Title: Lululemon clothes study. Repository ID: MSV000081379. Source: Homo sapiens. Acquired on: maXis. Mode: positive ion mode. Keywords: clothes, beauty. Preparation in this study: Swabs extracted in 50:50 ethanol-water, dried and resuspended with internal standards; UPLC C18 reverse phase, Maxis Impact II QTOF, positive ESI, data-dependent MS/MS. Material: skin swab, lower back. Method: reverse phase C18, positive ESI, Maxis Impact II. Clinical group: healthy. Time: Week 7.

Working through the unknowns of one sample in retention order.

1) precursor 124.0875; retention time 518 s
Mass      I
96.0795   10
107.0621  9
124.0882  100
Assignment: Best ion formula, uncertain: C6H10N3+. A better scan would help confirm this.

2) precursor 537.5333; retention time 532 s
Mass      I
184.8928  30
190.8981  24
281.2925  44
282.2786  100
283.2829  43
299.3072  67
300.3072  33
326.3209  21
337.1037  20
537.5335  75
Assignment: Best ion formula, uncertain: C34H69N2O2+. A better scan would help confirm this.

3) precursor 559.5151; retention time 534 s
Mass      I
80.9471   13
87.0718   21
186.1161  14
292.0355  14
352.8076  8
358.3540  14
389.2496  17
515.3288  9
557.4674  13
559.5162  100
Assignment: Best ion formula, uncertain: C34H68N2NaO2+. This ion alone may not settle the call.

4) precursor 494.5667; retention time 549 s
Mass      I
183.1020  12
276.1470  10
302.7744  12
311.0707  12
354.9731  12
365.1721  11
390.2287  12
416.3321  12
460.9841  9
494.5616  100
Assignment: Best ion formula, uncertain: C34H72N+. A better scan would help confirm this.

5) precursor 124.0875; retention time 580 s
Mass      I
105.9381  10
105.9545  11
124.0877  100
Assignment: Composition C6H10N3+; not identified further. A better scan would help confirm this.
